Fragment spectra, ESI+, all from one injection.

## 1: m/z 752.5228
strong (>30%): 752.524 [C42H75NO8P+ (precursor)]
medium (5-30%): 86.096 [C5H12N+] 146.979 184.073 547.469 [C35H63O4+] 569.455 570.461 693.445 [C39H66O8P+] 694.457
weak (<5%): 121.100 [C9H13+] 363.292 387.288 [C25H39O3+] 548.477 549.488 612.514 692.317 749.620 750.498
Identity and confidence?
Probably PC 34:5, C42H74NO8P, as [M+H]+. This scan alone may not settle the call. tR 777 s.

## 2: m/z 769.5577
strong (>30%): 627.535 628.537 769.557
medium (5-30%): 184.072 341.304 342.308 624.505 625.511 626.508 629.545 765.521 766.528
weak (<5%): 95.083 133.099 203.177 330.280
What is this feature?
Tentative composition C43H79NO8P+. What was isolated is the M+1 isotope of that ion. tR 784 s.

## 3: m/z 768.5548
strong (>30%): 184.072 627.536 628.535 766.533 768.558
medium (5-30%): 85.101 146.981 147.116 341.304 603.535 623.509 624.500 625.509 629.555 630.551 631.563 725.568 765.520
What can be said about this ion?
Mass differences fit C2H8NO4P to 627.536. tR 790 s.

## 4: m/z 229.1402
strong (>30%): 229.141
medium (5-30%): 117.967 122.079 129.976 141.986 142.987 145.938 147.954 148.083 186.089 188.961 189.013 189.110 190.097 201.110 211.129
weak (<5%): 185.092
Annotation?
Mass differences fit H2O to 211.129. tR 780 s.

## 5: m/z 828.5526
strong (>30%): 828.550 [C46H80NNaO8P+ (precursor)]
medium (5-30%): 86.098 146.981 [C2H5NaO4P+] 184.073 305.972 645.485 646.485 [C37H70NNaO4P+] 647.494 649.503 769.473 [C43H71NaO8P+] 770.484 824.649 825.480 825.677
weak (<5%): 650.522 825.558 826.504 826.570
Best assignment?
Tentative composition C46H80NNaO8P+. tR 787 s.

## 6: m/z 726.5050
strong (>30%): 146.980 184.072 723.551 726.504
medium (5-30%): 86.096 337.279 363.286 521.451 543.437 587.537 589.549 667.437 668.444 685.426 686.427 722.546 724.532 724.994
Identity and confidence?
Tentatively the lipid PC 32:4 (C40H72NO8P, [M+H]+). tR 768 s.

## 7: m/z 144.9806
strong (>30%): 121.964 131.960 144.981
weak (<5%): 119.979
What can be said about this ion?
Reads as inorganic or metal-containing ion. This scan alone may not settle the call. tR 779 s.

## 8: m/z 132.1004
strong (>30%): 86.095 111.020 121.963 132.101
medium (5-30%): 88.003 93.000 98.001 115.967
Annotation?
Ion formula C6H14NO2+; adduct and structure open. This scan alone may not settle the call. tR 769 s.

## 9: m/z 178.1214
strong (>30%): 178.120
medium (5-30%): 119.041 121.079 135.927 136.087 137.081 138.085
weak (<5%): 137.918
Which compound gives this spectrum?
Tentative composition C11H16NO+. This scan alone may not settle the call. tR 771 s.

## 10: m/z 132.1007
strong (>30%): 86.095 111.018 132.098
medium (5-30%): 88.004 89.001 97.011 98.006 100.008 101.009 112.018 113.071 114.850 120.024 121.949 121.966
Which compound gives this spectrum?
Mass differences fit CH2O2 to 86.095. tR 767 s.

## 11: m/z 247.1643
strong (>30%): 124.085 [C6H10N3+] 247.163 [C12H19N6+ (precursor)]
medium (5-30%): 148.080 189.110 206.138 [C10H16N5+] 230.091 242.873
weak (<5%): 220.185
Best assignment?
Tentative composition C12H19N6+. This scan alone may not settle the call. tR 778 s.

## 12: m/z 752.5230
strong (>30%): 146.980 184.072 [C5H15NO4P+] 569.447 752.521 [C42H75NO8P+ (precursor)]
medium (5-30%): 86.095 [C5H12N+] 547.473 548.484 549.499 570.460 571.457 573.485 [C37H65O4+] 693.368 693.452 694.449 750.006
weak (<5%): 237.219 [C16H29O+] 574.480 [C36H64NO4+] 748.565
What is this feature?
Tentative composition C42H75NO8P+. tR 778 s.

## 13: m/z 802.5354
strong (>30%): 146.981 184.073 [C5H15NO4P+] 619.469 802.538 [C46H77NO8P+ (precursor)]
medium (5-30%): 86.096 [C5H12N+] 124.999 [C2H6O4P+] 502.331 597.489 [C39H65O4+] 602.532 620.472 [C37H67NO4P+] 623.501 625.519 [C41H69O4+] 743.463 [C43H68O8P+] 745.469 747.499 748.500 [C46H71NO5P+] 749.515 800.568
Best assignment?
Probably PC 38:8, C46H76NO8P, as [M+H]+. tR 772 s.

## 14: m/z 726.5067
strong (>30%): 146.980 184.073 667.429 [C37H64O8P+] 685.435 726.502 [C40H73NO8P+ (precursor)]
medium (5-30%): 121.098 185.078 339.288 [C21H39O3+] 363.290 364.295 521.464 522.469 523.457 543.437 [C35H59O4+] 544.443 589.560 723.545 724.530
Which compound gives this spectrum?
Tentatively the lipid PC 32:4 (C40H72NO8P, [M+H]+). tR 766 s.

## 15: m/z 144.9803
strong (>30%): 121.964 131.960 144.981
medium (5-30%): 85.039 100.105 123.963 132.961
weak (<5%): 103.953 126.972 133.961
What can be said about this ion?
Reads as inorganic or metal-containing ion. tR 780 s.

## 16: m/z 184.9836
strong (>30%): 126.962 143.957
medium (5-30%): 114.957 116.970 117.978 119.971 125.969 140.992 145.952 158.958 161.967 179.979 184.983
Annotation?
Reads as inorganic or metal-containing ion. tR 782 s.

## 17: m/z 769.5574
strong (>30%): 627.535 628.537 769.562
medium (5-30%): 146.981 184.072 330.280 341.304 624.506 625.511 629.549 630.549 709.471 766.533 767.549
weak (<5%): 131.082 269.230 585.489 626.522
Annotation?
Tentative composition C43H79NO8P+. What was isolated is the M+1 isotope of that ion. tR 785 s.

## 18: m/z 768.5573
strong (>30%): 184.073 627.538
medium (5-30%): 121.101 [C9H13+] 185.075 337.272 [C21H37O3+] 339.281 563.542 593.538 603.539 623.513 [C38H72O4P+] 624.509 [C37H71NO4P+] 625.515 628.528 [C40H70NO4+] 629.547 [C41H73O4+] 631.561 [C41H75O4+] 709.514 [C41H74O7P+] 765.524 766.555
Which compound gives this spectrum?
Tentative composition C43H79NO8P+. Likely class: Glycerophospholipids. This scan alone may not settle the call. tR 764 s.

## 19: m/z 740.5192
strong (>30%): 164.007 [C2H8NNaO4P+] 740.518 [C39H76NNaO8P+ (precursor)]
medium (5-30%): 120.964 146.981 [C2H5NaO4P+] 184.074 [C12H10NO+] 299.055 577.517 578.522 599.498 [C37H68NaO4+] 601.518 603.534 682.474 683.464 697.481 737.486
weak (<5%): 176.994 600.498 [C38H66NO4+] 738.501
Best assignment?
Tentative composition C39H76NNaO8P+. Likely class: Glycerophospholipids. tR 780 s.

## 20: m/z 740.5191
strong (>30%): 164.007 [C2H8NNaO4P+] 740.519 [C39H76NNaO8P+ (precursor)]
medium (5-30%): 120.964 146.978 184.073 239.238 577.520 [C37H69O4+] 578.521 599.499 [C37H68NaO4+] 600.511 603.540 [C36H76O4P+] 697.477 [C37H71NaO8P+] 698.475
weak (<5%): 359.028 459.246 617.511 [C37H70NaO5+] 737.516 738.500
What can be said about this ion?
Tentative composition C39H76NNaO8P+. Likely class: Glycerophospholipids. tR 781 s.

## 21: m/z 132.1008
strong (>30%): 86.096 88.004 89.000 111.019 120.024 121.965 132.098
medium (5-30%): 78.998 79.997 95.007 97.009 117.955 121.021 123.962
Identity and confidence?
Mass differences fit CH2O2 to 86.096. tR 763 s.

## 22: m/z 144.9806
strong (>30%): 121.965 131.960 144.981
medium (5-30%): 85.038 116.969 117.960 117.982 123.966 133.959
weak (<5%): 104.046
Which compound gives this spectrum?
Reads as inorganic or metal-containing ion. This scan alone may not settle the call. tR 777 s.

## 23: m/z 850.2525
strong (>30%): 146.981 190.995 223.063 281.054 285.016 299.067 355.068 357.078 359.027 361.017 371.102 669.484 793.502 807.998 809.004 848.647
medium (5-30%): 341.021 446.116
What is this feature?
Unassigned. tR 773 s.

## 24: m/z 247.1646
strong (>30%): 124.086 [C6H10N3+] 247.167 [C12H19N6+ (precursor)]
medium (5-30%): 101.955 125.088 130.062 148.089 162.903 173.068 188.111 189.109 190.984
weak (<5%): 181.959
What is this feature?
Tentative composition C12H19N6+. This scan alone may not settle the call. tR 781 s.

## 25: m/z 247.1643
strong (>30%): 124.085 [C6H10N3+]
medium (5-30%): 125.089 148.089 165.112 [C8H13N4+] 191.077 247.162 [C12H19N6+ (precursor)]
weak (<5%): 175.123 230.895
Which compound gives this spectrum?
Tentative composition C12H19N6+. tR 779 s.

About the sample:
Organism or sample type: Mus musculus
MS platform: Bruker impact HD (Q-TOF)
Time: embryonic day 15.5
Title: Maternal and fetal metabolites during MIA (mosue) E15.5
